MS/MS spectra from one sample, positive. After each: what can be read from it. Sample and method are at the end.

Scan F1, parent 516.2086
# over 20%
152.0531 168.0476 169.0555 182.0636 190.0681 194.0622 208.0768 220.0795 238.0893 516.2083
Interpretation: No formula scored well. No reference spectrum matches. Retention 238 s.

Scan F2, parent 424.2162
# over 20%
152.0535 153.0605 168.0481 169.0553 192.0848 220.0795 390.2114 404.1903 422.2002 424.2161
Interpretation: Tentative formulas, best first: C22H34NO5S+, score 0.57. Top candidate: [M+H]+ of C22H33NO5S. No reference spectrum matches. Retention 239 s.

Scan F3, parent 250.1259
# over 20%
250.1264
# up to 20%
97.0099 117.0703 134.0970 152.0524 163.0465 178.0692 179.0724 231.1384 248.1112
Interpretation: By mass alone: 134.0970 C9H12N+, 117.0703 C9H9+. No formula scored well. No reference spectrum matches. Retention 239 s.

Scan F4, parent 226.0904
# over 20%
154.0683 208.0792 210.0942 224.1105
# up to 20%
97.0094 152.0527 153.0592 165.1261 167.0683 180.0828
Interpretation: No formula scored well. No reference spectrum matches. Retention 240 s.

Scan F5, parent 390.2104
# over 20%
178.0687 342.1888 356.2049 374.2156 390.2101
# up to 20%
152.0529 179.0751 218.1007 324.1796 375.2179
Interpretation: Fragment formulas: 342.1888 C21H28NOS+, 324.1796 C21H26NS+, 218.1007 C13H16NS+. Ion formula probably C22H32NO3S+. Retention 241 s.

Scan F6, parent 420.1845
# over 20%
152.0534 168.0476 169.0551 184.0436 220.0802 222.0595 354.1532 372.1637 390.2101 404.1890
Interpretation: Assigned ions: 220.0802 C12H14NOS+, 184.0436 C8H10NO2S+. Ion formula probably C22H30NO5S+. Confidence 0.82. Retention 241 s.

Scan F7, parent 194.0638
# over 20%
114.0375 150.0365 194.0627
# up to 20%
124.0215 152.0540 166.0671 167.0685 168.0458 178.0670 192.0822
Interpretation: No formula scored well. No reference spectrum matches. Retention 244 s.

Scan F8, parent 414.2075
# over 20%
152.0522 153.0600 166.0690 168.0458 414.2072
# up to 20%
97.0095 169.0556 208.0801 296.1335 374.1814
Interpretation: No formula scored well. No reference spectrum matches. Retention 244 s.

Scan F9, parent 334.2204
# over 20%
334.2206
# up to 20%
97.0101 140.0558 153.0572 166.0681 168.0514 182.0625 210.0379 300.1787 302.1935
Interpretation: Precursor loses CH4O to 302.1935. Tentative formulas, best first: C20H32NOS+, score 0.17. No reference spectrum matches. Retention 245 s.

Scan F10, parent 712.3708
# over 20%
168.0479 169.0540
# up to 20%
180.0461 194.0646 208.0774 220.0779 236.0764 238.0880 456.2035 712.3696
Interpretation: Tentative formulas, best first: C36H58NO11S+, score 0.21. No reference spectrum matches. Retention 246 s.

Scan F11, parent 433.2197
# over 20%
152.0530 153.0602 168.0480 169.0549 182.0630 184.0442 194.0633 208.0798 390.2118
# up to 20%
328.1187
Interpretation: Precursor loses HNCO to 390.2118. No formula scored well. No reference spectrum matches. Retention 248 s.

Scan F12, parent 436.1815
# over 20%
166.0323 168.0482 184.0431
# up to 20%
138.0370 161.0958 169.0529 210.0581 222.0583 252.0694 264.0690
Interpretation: Tentative formulas, best first: C22H30NO6S+, score 0.08. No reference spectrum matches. Retention 249 s.

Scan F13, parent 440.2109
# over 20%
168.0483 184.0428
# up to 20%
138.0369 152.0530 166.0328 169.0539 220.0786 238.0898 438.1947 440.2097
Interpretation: Tentative formulas, best first: C22H34NO6S+, score 0.46. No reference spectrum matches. Retention 250 s.

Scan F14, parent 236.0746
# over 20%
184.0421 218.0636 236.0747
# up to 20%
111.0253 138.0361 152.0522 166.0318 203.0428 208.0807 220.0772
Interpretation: Precursor loses H2O to 218.0636. Main product ions: 218.0636 C12H12NOS+, 184.0421 C8H10NO2S+, 166.0318 C8H8NOS+. C12H14NO2S+; most likely C12H13NO2S as [M+H]+. No structure assigned. Confidence 0.80. Retention 253 s.
Structure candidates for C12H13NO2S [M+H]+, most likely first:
  2-but-3-ynylsulfanyl-4,6-dimethylpyridine-3-carboxylic acid, C#CCCSc1nc(C)cc(C)c1C(=O)O, p=0.10
  none of these, p=0.90

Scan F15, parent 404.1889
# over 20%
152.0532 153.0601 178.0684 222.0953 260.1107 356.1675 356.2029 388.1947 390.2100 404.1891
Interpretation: No formula scored well. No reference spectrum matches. Retention 254 s.

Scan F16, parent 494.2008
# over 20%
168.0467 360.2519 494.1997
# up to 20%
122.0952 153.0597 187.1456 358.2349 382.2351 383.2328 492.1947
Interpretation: No formula scored well. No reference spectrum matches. Retention 255 s.

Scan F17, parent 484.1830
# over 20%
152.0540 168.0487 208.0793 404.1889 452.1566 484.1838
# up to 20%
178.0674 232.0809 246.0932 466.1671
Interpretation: Precursor loses CH4O to 452.1566. No formula scored well. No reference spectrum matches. Retention 260 s.

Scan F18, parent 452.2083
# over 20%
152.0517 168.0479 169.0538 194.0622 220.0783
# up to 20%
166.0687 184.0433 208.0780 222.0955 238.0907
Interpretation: Tentative formulas, best first: C21H35NNaO6S+, score 0.09. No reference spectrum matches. Retention 263 s.

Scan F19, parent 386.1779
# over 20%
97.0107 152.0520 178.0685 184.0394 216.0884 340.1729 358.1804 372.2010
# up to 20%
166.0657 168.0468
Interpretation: Precursor loses CH2O2 to 340.1729. No formula scored well. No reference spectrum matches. Retention 272 s.

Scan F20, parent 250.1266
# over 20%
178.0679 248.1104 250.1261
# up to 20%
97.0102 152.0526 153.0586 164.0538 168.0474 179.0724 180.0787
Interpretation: Tentative formulas, best first: C14H20NOS+, score 0.75. Top candidate: [M+H]+ of C14H19NOS. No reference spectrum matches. Retention 274 s.

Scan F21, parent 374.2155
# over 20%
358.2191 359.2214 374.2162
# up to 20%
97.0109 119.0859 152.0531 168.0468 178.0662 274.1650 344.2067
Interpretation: Ion formula probably C22H32NO2S+. Another ion of the same compound would help confirm this. Retention 276 s.

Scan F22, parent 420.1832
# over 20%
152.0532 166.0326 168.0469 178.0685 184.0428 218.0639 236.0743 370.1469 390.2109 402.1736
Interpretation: Precursor loses H2O to 402.1736. Ion formula probably C22H30NO5S+. Confidence 0.82. Retention 276 s.

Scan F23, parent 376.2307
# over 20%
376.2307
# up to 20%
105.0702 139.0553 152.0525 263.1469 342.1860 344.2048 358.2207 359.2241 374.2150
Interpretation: Precursor loses H2O to 358.2207, CH4O to 344.2048. By mass alone: 105.0702 C8H9+. No formula scored well. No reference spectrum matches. Retention 284 s.

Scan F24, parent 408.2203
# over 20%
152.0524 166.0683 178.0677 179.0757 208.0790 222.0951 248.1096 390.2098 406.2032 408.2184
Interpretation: Precursor loses H2O to 390.2098. Tentative formulas, best first: C22H34NO4S+, score 0.86. Top candidate: [M+H]+ of C22H33NO4S. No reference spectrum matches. Retention 284 s.

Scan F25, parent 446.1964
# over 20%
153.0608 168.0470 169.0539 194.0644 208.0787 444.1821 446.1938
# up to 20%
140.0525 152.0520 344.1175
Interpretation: Tentative formulas, best first: C19H32N3O7S+, score 0.11. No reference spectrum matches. Retention 285 s.

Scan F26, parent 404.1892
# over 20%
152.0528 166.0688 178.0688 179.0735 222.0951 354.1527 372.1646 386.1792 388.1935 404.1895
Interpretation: Precursor loses H2O to 386.1792. Assigned ions: 386.1792 C22H28NO3S+, 372.1646 C21H26NO3S+, 354.1527 C21H24NO2S+. Ion formula probably C22H30NO4S+. Confidence 0.75. Retention 289 s.

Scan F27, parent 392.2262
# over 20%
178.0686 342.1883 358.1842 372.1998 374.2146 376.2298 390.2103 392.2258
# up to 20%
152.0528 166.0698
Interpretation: Precursor loses H2O to 374.2146. Assigned ions: 374.2146 C22H32NO2S+, 358.1842 C21H28NO2S+, 342.1883 C21H28NOS+. Ion formula probably C22H34NO3S+. Confidence 0.77. Retention 293 s.

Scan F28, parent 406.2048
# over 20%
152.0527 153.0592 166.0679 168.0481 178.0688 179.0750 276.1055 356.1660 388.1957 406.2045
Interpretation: Tentative formulas, best first: C22H32NO4S+, score 0.81. Top candidate: [M+H]+ of C22H31NO4S. If C22H32NO4S+: assigned ions: 388.1957 C22H30NO3S+, 356.1660 C21H26NO2S+, 276.1055 C15H18NO2S+. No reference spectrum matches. Retention 294 s.

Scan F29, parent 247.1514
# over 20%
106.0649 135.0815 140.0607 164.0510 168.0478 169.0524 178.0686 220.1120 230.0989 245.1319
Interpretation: By mass alone: 106.0649 C7H8N+. No formula scored well. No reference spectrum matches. Retention 294 s.

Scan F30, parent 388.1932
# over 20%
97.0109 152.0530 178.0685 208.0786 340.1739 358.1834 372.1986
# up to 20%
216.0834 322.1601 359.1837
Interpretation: Precursor loses CH2O to 358.1834. Tentative formulas, best first: C22H30NO3S+, score 0.44. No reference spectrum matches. Retention 298 s.

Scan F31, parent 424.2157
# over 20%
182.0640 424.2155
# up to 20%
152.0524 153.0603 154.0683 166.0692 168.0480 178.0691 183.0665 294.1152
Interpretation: Tentative formulas, best first: C22H34NO5S+, score 0.55. Top candidate: [M+H]+ of C22H33NO5S. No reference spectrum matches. Retention 304 s.

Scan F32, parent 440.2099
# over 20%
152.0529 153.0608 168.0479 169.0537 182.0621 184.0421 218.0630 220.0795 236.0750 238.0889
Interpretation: Tentative formulas, best first: C22H34NO6S+, score 0.45. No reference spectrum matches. Retention 304 s.

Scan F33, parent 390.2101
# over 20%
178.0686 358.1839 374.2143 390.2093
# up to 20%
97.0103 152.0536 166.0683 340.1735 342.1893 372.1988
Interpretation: Precursor loses H2O to 372.1988, CH4O to 358.1839. C22H32NO3S+; most likely C22H31NO3S as [M+H]+. No structure assigned. Confidence 0.71. Retention 308 s.

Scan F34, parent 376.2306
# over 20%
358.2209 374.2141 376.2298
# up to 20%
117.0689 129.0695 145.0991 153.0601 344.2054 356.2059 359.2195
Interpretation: Precursor loses H2O to 358.2209, CH4O to 344.2054. By mass alone: 129.0695 C10H9+. Tentative formulas, best first: C22H34NO2S+, score 0.40. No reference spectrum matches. Retention 315 s.

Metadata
Species: Cyanobacteria
MS platform: maXis
Project: Cyanobacteria Plate 32 33 34
Accession: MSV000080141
